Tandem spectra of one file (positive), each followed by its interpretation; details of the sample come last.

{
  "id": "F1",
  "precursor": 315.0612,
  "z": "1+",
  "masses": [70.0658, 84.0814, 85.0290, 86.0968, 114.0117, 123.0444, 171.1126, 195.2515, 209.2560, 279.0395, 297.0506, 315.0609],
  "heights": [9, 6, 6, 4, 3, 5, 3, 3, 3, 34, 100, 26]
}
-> Ion formula probably C15H11N2O6+. Confidence 0.64. Observed at 72 s.
Annotated peaks: 85.0290: C4H5O2+ | 123.0444: C7H7O2+ | 297.0506: C15H9N2O5+ loss of H2O | 315.0609: C15H11N2O6+ (precursor)

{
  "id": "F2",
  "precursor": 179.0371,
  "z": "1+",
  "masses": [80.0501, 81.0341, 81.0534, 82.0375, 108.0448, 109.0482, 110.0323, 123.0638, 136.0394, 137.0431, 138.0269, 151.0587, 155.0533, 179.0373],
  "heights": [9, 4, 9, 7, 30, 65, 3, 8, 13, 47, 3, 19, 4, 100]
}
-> No formula scored well. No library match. Observed at 113 s.

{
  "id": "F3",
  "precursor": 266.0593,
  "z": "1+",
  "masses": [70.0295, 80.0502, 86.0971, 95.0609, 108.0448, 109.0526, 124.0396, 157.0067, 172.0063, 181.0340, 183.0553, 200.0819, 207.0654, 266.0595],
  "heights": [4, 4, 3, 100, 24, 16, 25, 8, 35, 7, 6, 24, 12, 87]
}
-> Tentatively 3-amino-4-hydroxy-N-pyridin-2-ylbenzenesulfonamide, Nc1cc(S(=O)(=O)Nc2ccccn2)ccc1O or a related isomer (C11H11N3O3S, [M+H]+). Confidence 0.51. Observed at 61 s.
Annotated peaks: 80.0502: C5H6N+ | 95.0609: C5H7N2+ | 108.0448: C6H6NO+ | 109.0526: C6H7NO+• | 124.0396: C6H6NO2+ | 157.0067: C5H5N2O2S+ | 172.0063: C6H6NO3S+ loss of C5H6N2 | 183.0553: C11H7N2O+ loss of H5NO2S | 200.0819: C11H10N3O+ loss of H2O2S | 266.0595: C11H12N3O3S+ (precursor)
Chance of each structure for C11H11N3O3S [M+H]+: 4-amino-3-hydroxy-N-pyridin-2-ylbenzenesulfonamide, Nc1ccc(S(=O)(=O)Nc2ccccn2)cc1O 0.30 | 3-amino-4-hydroxy-N-pyridin-2-ylbenzenesulfonamide, Nc1cc(S(=O)(=O)Nc2ccccn2)ccc1O 0.29 | something else 0.41

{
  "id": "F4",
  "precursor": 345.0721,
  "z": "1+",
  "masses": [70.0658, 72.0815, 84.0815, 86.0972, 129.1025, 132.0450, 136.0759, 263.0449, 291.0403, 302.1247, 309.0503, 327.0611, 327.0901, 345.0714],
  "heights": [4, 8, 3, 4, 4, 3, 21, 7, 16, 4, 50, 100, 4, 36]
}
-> Ion formula probably C16H13N2O7+. Confidence 0.60. Observed at 52 s.
Annotated peaks: 309.0503: C16H9N2O5+ loss of 2 H2O | 327.0611: C16H11N2O6+ loss of H2O | 345.0714: C16H13N2O7+ (precursor)

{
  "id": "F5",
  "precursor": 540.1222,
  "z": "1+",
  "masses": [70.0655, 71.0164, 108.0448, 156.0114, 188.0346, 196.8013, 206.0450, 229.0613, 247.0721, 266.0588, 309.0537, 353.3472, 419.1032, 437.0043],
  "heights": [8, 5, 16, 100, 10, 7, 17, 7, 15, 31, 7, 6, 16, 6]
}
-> Ion C21H26N5O8S2+, likely [M+H]+ of C21H25N5O8S2; structure open. Confidence 0.76. Observed at 123 s.
Annotated peaks: 70.0655: C4H8N+ | 108.0448: C6H6NO+ | 156.0114: C6H6NO2S+ | 206.0450: C10H8NO4+ | 419.1032: C18H19N4O6S+

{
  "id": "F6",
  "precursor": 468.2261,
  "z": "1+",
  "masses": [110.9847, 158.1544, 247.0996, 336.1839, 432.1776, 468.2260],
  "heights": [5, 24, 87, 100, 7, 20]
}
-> Mass differences fit C5H8O4 to 336.1839. Low-mass fragments fit 158.1544 C9H20NO+. No formula scored well. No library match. Observed at 59 s.

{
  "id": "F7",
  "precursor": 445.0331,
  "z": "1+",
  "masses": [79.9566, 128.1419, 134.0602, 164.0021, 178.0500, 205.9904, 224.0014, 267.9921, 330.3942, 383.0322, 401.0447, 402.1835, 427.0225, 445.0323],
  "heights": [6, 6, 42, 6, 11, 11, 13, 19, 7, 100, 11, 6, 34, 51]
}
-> Mass differences fit H2O to 427.0225, CO2 to 401.0447. No formula scored well. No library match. Observed at 102 s.

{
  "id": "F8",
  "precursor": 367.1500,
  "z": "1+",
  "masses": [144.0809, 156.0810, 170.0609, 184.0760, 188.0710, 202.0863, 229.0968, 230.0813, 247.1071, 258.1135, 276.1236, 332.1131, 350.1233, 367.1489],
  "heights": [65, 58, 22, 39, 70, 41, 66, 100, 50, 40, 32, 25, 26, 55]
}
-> Mass differences fit NH3 to 350.1233, H2O + NH3 to 332.1131. Low-mass fragments fit 156.0810 C11H10N+, 144.0809 C10H10N+. No formula scored well. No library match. Observed at 70 s.

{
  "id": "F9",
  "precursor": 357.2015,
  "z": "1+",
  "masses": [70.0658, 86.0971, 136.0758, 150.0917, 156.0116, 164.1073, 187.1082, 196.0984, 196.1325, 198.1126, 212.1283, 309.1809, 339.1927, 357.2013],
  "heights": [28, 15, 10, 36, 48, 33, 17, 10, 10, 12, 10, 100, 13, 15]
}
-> Ion formula probably C17H29N2O6+. Confidence 0.53. Observed at 62 s.
Annotated peaks: 70.0658: C4H8N+ | 86.0971: C5H12N+ | 136.0758: C8H10NO+ | 150.0917: C9H12NO+ | 164.1073: C10H14NO+ | 187.1082: C8H15N2O3+ | 198.1126: C10H16NO3+ | 212.1283: C11H18NO3+ | 309.1809: C16H25N2O4+ loss of CH4O2 | 339.1927: C17H27N2O5+ loss of H2O | 357.2013: C17H29N2O6+ (precursor)

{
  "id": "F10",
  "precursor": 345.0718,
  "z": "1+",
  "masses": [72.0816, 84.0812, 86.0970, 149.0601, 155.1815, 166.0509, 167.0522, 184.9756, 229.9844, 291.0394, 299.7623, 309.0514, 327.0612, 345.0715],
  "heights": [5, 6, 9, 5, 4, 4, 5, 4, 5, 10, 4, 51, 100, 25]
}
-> Ion formula probably C16H13N2O7+. Confidence 0.60. Observed at 68 s.
Annotated peaks: 149.0601: C9H9O2+ | 166.0509: C8H8NO3+ | 309.0514: C16H9N2O5+ loss of 2 H2O | 327.0612: C16H11N2O6+ loss of H2O | 345.0715: C16H13N2O7+ (precursor)

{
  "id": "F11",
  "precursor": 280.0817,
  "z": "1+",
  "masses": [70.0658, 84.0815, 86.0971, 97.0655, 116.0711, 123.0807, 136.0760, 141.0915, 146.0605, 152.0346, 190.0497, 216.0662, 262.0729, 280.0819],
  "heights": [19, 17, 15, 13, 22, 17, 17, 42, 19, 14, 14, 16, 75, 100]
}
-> Ion C13H14NO6+, likely [M+H]+ of C13H13NO6; structure open. Confidence 0.72. Observed at 40 s.
Annotated peaks: 70.0658: C4H8N+ | 84.0815: C5H10N+ | 97.0655: C6H9O+ | 116.0711: C5H10NO2+ | 123.0807: C8H11O+ | 136.0760: C8H10NO+ | 146.0605: C9H8NO+ | 152.0346: C7H6NO3+ | 190.0497: C10H8NO3+ loss of C3H6O3 | 216.0662: C12H10NO3+ loss of CH2O2 + H2O | 280.0819: C13H14NO6+ (precursor)

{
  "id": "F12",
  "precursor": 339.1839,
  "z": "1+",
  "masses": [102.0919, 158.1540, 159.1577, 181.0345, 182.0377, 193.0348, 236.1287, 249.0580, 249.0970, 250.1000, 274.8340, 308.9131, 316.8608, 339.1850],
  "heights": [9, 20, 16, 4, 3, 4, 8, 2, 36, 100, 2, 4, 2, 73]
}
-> Low-mass fragments fit 158.1540 C9H20NO+, 102.0919 C5H12NO+. No formula scored well. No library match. Observed at 80 s.

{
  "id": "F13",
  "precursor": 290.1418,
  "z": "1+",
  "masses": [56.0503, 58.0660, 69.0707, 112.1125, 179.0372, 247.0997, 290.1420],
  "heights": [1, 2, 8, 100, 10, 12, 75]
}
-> The ion is C16H21ClN3+. Confidence 0.92. Observed at 113 s.
Annotated peaks: 69.0707: C5H9+ | 112.1125: C7H14N+ | 179.0372: C9H8ClN2+ | 247.0997: C14H16ClN2+ loss of C2H5N | 290.1420: C16H21ClN3+ (precursor)
Chance of each structure: Cletoquine, CC(CCCNCCO)Nc1ccnc2cc(Cl)ccc12 as [M+H-H2O]+ 0.30 | C=CNCCCC(C)Nc1ccnc2cc(Cl)ccc12 as [M+H]+ (in silico) 0.05 | something else 0.65

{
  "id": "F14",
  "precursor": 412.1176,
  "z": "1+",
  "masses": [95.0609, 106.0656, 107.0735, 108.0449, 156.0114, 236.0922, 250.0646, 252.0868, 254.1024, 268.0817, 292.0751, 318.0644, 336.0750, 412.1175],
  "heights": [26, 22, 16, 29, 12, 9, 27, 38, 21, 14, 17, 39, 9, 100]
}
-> [M+H]+ of C17H21N3O7S, probably O=S(=O)(Nc1ccccn1)c1ccc(NC2OC(CO)C(O)C(O)C2O)cc1. Class: Benzene and substituted derivatives. Confidence 0.73. Observed at 50 s.
Annotated peaks: 95.0609: C5H7N2+ from *Nc1ccccn1 | 106.0656: C7H8N+ | 107.0735: C7H9N+• | 108.0449: C6H6NO+ | 156.0114: C6H6NO2S+ | 236.0922: C12H14NO4+ | 250.0646: C11H12N3O2S+ from *Nc1ccc(S(=O)(=O)Nc2ccccn2)cc1 | 252.0868: C12H14NO5+ | 254.1024: C12H16NO5+ from *c1ccc(NC2OC(CO)C(O)C(O)C2O)cc1 | 268.0817: C12H14NO6+ | 292.0751: C13H14N3O3S+ | 318.0644: C12H16NO7S+ from *S(=O)(=O)c1ccc(NC2OC(CO)C(O)C(O)C2O)cc1 | 412.1175: C17H22N3O7S+ (precursor)
Chance of each structure for C17H21N3O7S [M+H]+: O=S(=O)(Nc1ccccn1)c1ccc(NC2OC(CO)C(O)C(O)C2O)cc1 0.73 | something else 0.27

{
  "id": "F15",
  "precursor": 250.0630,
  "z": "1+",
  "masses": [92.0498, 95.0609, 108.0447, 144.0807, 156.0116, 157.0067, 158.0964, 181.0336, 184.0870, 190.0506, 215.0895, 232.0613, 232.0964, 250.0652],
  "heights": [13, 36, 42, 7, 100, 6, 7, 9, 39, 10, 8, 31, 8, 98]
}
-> Low-mass fragments fit 158.0964 C11H12N+, 144.0807 C10H10N+, 108.0447 C6H6NO+, 95.0609 C5H7N2+, 92.0498 C6H6N+. No formula scored well. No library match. Observed at 68 s.

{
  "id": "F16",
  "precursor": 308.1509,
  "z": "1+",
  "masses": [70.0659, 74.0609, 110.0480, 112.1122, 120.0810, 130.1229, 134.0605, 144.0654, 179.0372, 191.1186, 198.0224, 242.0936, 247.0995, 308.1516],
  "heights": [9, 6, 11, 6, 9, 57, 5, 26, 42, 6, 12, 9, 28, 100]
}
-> Low-mass fragments fit 144.0654 C6H10NO3+, 130.1229 C7H16NO+, 120.0810 C8H10N+, 112.1122 C7H14N+. Possible markers: 120.0810 (phenylalanine immonium). No formula scored well. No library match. Observed at 61 s.

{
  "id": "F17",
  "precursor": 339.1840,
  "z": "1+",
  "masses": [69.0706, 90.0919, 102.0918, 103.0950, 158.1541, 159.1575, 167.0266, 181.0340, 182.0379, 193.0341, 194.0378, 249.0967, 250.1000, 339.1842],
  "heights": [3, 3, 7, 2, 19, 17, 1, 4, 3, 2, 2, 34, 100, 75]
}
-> Low-mass fragments fit 158.1541 C9H20NO+, 102.0918 C5H12NO+. No formula scored well. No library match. Observed at 110 s.

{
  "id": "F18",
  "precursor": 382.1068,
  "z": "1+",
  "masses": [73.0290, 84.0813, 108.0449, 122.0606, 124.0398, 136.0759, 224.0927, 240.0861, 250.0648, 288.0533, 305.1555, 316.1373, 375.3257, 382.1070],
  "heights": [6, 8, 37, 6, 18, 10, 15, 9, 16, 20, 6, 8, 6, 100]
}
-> Ion C16H20N3O6S+, likely [M+H]+ of C16H19N3O6S; structure open. A better scan would help confirm this. Confidence 0.92. Observed at 50 s.
Annotated peaks: 73.0290: C3H5O2+ | 84.0813: C5H10N+ | 108.0449: C6H6NO+ | 122.0606: C7H8NO+ | 124.0398: C6H6NO2+ | 136.0759: C8H10NO+ | 224.0927: C11H14NO4+ | 250.0648: C11H12N3O2S+ | 288.0533: C11H14NO6S+ loss of C5H6N2 | 382.1070: C16H20N3O6S+ (precursor)
Chance of each structure for C16H19N3O6S [M+H]+: O=S(=O)(Nc1ccccn1)c1ccc(NC2OCC(O)C(O)C2O)cc1 (in silico) 0.20 | O=S(=O)(Nc1ccccn1)c1ccc(N=CC(O)C(O)C(O)CO)cc1 0.04 | something else 0.76

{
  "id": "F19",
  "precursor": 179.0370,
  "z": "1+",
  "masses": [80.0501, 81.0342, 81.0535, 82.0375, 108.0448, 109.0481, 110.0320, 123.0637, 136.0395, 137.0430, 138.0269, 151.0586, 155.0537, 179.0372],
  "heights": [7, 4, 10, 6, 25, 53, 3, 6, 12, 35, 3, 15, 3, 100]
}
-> No formula scored well. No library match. Observed at 97 s.

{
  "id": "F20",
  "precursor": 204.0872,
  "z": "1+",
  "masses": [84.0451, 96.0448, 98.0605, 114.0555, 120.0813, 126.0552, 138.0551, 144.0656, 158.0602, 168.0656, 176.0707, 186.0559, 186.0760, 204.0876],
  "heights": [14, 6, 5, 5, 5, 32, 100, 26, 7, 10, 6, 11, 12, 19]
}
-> Likely N-acetylglucosamine, CC(=O)NC1C(O)OC(CO)C(O)C1O or a close isomer (C8H15NO6, [M+H-H2O]+). Confidence 0.73. Observed at 38 s.
Annotated peaks: 84.0451: C4H6NO+ | 96.0448: C5H6NO+ | 98.0605: C5H8NO+ | 114.0555: C5H8NO2+ loss of C3H6O3 | 126.0552: C6H8NO2+ loss of C2H6O3 | 138.0551: C7H8NO2+ loss of CH6O3 | 144.0656: C6H10NO3+ loss of C2H4O2 | 168.0656: C8H10NO3+ loss of 2 H2O | 186.0760: C8H12NO4+ loss of H2O | 204.0876: C8H14NO5+ (precursor)
Chance of each structure for C8H15NO6 [M+H-H2O]+: N-acetylglucosamine, CC(=O)NC1C(O)OC(CO)C(O)C1O 0.42 | N-Acetyl-D-Mannosamine, CC(=O)NC(C=O)C(O)C(O)C(O)CO 0.05 | CC(=O)NC1C(O)C(O)OC(CO)C1O 0.04 | something else 0.49

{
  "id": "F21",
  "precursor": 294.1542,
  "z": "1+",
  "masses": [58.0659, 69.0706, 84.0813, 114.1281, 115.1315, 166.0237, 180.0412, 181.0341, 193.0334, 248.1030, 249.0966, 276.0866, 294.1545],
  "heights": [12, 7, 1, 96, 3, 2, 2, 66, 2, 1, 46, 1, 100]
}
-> Mass differences fit C2H7N to 249.0966. Low-mass fragments fit 114.1281 C7H16N+. No formula scored well. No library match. Observed at 95 s.

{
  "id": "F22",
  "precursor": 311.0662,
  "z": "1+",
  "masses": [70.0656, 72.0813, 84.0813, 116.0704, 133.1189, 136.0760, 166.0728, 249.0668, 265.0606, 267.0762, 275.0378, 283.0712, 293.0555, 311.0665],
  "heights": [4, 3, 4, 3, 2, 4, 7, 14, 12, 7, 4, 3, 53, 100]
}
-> Ion C16H11N2O5+, likely [M+H]+ of C16H10N2O5; structure open. Confidence 0.70. Observed at 52 s.
Annotated peaks: 249.0668: C15H9N2O2+ loss of CH2O3 | 265.0606: C15H9N2O3+ loss of CH2O2 | 267.0762: C15H11N2O3+ loss of CO2 | 283.0712: C15H11N2O4+ loss of CO | 293.0555: C16H9N2O4+ loss of H2O | 311.0665: C16H11N2O5+ (precursor)

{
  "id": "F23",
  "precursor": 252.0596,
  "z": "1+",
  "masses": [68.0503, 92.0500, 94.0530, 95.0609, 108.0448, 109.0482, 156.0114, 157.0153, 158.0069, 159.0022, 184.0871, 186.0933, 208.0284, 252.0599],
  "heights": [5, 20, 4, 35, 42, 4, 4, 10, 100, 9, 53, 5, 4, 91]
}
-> Low-mass fragments fit 95.0609 C5H7N2+. No formula scored well. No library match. Observed at 102 s.

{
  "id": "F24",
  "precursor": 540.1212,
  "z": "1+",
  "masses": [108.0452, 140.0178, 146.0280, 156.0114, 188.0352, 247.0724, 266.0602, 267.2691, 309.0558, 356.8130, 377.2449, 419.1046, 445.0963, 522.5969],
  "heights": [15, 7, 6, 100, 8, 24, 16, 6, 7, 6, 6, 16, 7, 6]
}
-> Ion C21H26N5O8S2+, likely [M+H]+ of C21H25N5O8S2; structure open. Confidence 0.74. Observed at 93 s.
Annotated peaks: 108.0452: C6H6NO+ | 146.0280: C5H8NO2S+ | 156.0114: C6H6NO2S+ | 188.0352: C10H6NO3+ | 247.0724: C12H11N2O4+

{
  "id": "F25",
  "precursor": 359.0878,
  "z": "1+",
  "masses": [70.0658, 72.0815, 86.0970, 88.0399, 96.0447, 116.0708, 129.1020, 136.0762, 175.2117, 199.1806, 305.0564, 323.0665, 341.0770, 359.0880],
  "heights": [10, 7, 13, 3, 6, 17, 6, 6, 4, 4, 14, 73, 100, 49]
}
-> Mass differences fit H2O to 341.0770, 2 H2O to 323.0665, 3 H2O to 305.0564. Ranked ion formulas (unconfirmed): C17H15N2O7+ (score 0.75, explains 70%). If right, neutral C17H14N2O7, [M+H]+. Under C17H15N2O7+: peaks explained: 341.0770 C17H13N2O6+, 323.0665 C17H11N2O5+, 305.0564 C17H9N2O4+, 136.0762 C8H10NO+, 96.0447 C5H6NO+, 70.0658 C4H8N+. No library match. Observed at 62 s.

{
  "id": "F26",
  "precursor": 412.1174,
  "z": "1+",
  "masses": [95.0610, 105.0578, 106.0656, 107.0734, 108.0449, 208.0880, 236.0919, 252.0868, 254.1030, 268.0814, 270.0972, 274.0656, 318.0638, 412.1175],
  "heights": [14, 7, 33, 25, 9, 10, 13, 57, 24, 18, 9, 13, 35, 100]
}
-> Low-mass fragments fit 108.0449 C6H6NO+, 106.0656 C7H8N+, 95.0610 C5H7N2+. No formula scored well. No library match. Observed at 66 s.

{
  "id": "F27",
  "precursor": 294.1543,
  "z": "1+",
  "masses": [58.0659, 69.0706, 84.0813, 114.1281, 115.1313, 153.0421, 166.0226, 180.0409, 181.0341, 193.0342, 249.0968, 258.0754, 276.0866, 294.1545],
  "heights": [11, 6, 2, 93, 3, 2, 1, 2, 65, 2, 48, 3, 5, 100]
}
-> Mass differences fit C2H7N to 249.0968. Low-mass fragments fit 114.1281 C7H16N+. No formula scored well. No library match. Observed at 110 s.

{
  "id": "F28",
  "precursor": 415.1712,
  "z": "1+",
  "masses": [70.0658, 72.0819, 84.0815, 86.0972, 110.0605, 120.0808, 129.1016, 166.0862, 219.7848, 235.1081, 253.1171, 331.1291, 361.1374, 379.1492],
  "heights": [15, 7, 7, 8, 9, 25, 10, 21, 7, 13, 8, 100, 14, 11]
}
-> Mass differences fit C6H12O6 to 235.1081. Low-mass fragments fit 120.0808 C8H10N+, 110.0605 C6H8NO+. Possible markers: 120.0808 (phenylalanine immonium). Ranked ion formulas (unconfirmed): C18H27N2O9+ (score 0.33, explains 55%). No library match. Observed at 43 s.

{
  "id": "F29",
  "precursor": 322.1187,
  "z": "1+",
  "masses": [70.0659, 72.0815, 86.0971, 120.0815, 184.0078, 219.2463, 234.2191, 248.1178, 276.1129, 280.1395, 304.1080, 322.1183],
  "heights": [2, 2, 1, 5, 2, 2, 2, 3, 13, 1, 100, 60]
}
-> Ion C18H16N3O3+, likely [M+H]+ of C18H15N3O3; structure open. Confidence 0.87. Observed at 72 s.
Annotated peaks: 120.0815: C8H10N+ | 276.1129: C17H14N3O+ loss of CH2O2 | 304.1080: C18H14N3O2+ loss of H2O | 322.1183: C18H16N3O3+ (precursor)
Chance of each structure for C18H15N3O3 [M+H]+: Brevianamide M, O=C1NC(O)c2nc3ccccc3c(=O)n2C1Cc1ccccc1 0.50 | O=C1C2=C(C3=NCCc4c[nH]c1c43)C1(C=CC(=O)C3OC31)CCN2 (in silico) 0.05 | something else 0.45

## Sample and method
Species: Homo sapiens
MS platform: Q Exactive
Study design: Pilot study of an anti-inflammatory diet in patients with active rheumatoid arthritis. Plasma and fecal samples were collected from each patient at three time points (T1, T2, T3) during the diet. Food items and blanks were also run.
Run details: treatment: anti-inflammatory diet; extract: methanol-water (1:1); time: visit T1; material: feces; method: C18 reverse phase, ESI positive, Q Exactive; clinical group: rheumatoid arthritis
Data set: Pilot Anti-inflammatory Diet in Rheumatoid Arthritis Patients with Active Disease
